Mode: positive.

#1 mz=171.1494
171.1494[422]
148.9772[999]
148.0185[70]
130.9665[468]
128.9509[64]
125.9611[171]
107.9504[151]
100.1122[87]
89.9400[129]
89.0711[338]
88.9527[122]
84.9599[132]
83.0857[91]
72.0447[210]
Ion formula probably C9H19N2O+. Some main peaks are unassigned, so the spectrum may be mixed. It comes off at 8 s.

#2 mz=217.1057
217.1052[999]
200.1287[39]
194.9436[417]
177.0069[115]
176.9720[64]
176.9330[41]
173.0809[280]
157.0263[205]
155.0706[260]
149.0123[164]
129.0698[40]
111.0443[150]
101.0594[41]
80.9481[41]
Ion formula probably C9H14N4NaO+. This scan alone may not settle the call. It comes off at 10 s.

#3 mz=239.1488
239.1486[74] (precursor)
234.9616[45]
216.9510[61]
195.1227[254] (C8H19O5+ (C2H4O lost))
177.1117[44] (C8H17O4+ (piece *CCOCCOCCOCCO))
163.0753[46]
151.0967[49] (C6H15O4+ (piece *OCCOCCOCCO))
133.0860[410] (C6H13O3+ (piece *CCOCCOCCO))
105.0339[87] (C7H5O+)
89.0598[999] (C4H9O2+ (piece *CCOCCO))
84.9600[81]
73.0288[107] (C3H5O2+)
Likely pentaethylene glycol, OCCOCCOCCOCCOCCO (C10H22O6, [M+H]+). Class: Organooxygen compounds. Confidence 0.86. It comes off at 13 s.
Candidates for C10H22O6 [M+H]+, with the chance of each: 0.86 pentaethylene glycol, OCCOCCOCCOCCOCCO | 0.14 not listed

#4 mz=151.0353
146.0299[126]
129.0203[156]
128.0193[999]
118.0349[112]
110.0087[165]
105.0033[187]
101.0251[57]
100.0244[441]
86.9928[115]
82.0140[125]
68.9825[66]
Probably not a sample metabolite as such: magnesium adduct ion, MgC5H7N2O2+. Confidence 0.79. It comes off at 13 s.

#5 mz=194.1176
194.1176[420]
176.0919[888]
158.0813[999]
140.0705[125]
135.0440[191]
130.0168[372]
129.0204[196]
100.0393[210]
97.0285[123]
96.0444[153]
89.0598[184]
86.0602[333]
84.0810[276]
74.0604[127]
Composition C11H16NO2+; not identified further. This scan alone may not settle the call. Some main peaks are unassigned, so the spectrum may be mixed. It comes off at 14 s.

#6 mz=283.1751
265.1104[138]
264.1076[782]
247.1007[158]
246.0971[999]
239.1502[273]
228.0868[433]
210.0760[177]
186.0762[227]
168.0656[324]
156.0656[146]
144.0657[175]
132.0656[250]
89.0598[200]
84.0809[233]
Low-mass fragments fit 156.0656 C7H10NO3+, 144.0657 C6H10NO3+, 132.0656 C5H10NO3+, 89.0598 C4H9O2+, 84.0809 C5H10N+. It comes off at 14 s.

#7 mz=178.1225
178.1227[999] (precursor)
172.9523[91]
160.0798[65]
148.9353[78]
143.0190[35]
131.0189[73]
120.0526[41]
119.0492[429] (C8H7O+ (C3H9N lost))
91.0543[91] (C7H7+ (C4H9NO lost))
84.0809[127] (C5H10N+ (C6H6O lost))
73.0287[85]
70.0655[77] (C4H8N+)
62.9822[57]
58.0656[197] (C3H8N+)
Ion C11H16NO+, likely [M+H]+ of C11H15NO; structure open. Confidence 0.84. It comes off at 15 s.

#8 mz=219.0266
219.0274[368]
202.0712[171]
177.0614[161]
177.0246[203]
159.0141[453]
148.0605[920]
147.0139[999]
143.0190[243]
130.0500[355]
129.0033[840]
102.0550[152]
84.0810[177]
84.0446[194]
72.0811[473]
Low-mass fragments fit 130.0500 C5H8NO3+, 102.0550 C4H8NO2+, 84.0446 C4H6NO+. It comes off at 16 s.

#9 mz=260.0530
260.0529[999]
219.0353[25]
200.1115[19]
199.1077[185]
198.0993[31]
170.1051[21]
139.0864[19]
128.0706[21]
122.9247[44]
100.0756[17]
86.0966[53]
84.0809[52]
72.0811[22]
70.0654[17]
Ion formula probably C8H15KNO6+. This ion alone may not settle the call. It comes off at 17 s.

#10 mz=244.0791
244.0792[999] (precursor)
227.1028[12]
227.0719[15]
226.0689[151] (C8H13NNaO5+ (H2O lost))
203.0527[54] (C6H12NaO6+ (C2H3N lost))
154.0476[13] (C5H9NNaO3+ (C3H6O3 lost))
143.0314[19] (C4H8NaO4+)
124.0370[17] (C4H7NNaO2+)
116.0706[13] (C5H10NO2+)
113.0541[11]
112.0506[235]
84.0810[27] (C5H10N+)
70.0655[24] (C4H8N+)
[M+Na]+ of C8H15NO6; a weak lead is N-acetylglucosamine, CC(=O)NC1C(O)OC(CO)C(O)C1O or something close to it. Confidence 0.55. It comes off at 17 s.
Candidates for C8H15NO6 [M+Na]+, with the chance of each: 0.36 N-acetylglucosamine, CC(=O)NC1C(O)OC(CO)C(O)C1O | 0.12 N-Acetyl-D-Mannosamine, CC(=O)NC(C=O)C(O)C(O)C(O)CO | 0.52 not listed

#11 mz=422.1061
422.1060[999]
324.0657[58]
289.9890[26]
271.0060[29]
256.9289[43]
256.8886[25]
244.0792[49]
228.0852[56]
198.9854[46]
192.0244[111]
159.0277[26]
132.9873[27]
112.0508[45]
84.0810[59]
Low-mass fragments fit 84.0810 C5H10N+. It comes off at 17 s.

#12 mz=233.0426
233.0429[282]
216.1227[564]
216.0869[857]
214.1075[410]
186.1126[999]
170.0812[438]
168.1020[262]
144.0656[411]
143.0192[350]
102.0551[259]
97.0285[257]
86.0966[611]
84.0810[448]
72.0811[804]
Low-mass fragments fit 144.0656 C6H10NO3+, 102.0551 C4H8NO2+, 97.0285 C5H5O2+, 84.0810 C5H10N+, 72.0811 C4H10N+. It comes off at 17 s.

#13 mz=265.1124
246.1337[60]
200.1282[71]
144.0479[260] (C6H10NOS+)
134.0325[139]
123.0749[64]
122.0714[999] (C6H8N3+)
Composition C12H17N4OS+; not identified further. Class: Diazines. This scan alone may not settle the call. Confidence 0.98. It comes off at 18 s.

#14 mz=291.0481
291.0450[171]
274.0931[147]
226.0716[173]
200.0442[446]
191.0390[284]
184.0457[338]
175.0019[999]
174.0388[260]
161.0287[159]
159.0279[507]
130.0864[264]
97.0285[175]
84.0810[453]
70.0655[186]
Low-mass fragments fit 130.0864 C6H12NO2+, 97.0285 C5H5O2+, 84.0810 C5H10N+, 70.0655 C4H8N+. It comes off at 18 s.

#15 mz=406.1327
406.1325[999] (precursor)
388.1213[17] (C14H23NNaO10+ (H2O lost))
244.0794[62] (C8H15NNaO6+)
240.0534[16]
226.0691[105] (C8H13NNaO5+)
203.0527[88] (C6H12NaO6+)
198.9855[28] (C5H4NaO7+)
130.0866[18] (C6H12NO2+)
116.0706[20] (C5H10NO2+)
112.0507[51]
84.0810[62] (C5H10N+)
84.0446[17] (C4H6NO+)
81.0338[16] (C5H5O+)
70.0655[20] (C4H8N+)
Likely Glycan Lacto-N-biose, CC(=O)NC1C(O)OC(CO)C(O)C1OC1OC(CO)C(O)C(O)C1O or a close isomer (C14H25NO11, [M+Na]+). Confidence 0.80. It comes off at 18 s.
Candidates for C14H25NO11 [M+Na]+, with the chance of each: 0.09 Glycan Lacto-N-biose, CC(=O)NC1C(O)OC(CO)C(O)C1OC1OC(CO)C(O)C(O)C1O | 0.07 GlcNAcbeta1-3Galbeta, CC(=O)NC1C(OC2C(O)C(O)OC(CO)C2O)OC(CO)C(O)C1O | 0.84 not listed

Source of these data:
Sample origin: Mus musculus
Instrument: Q Exactive
Strain: C57BL/6N
Material: feces
Method: C18 UHPLC, Q Exactive, positive mode
Dataset: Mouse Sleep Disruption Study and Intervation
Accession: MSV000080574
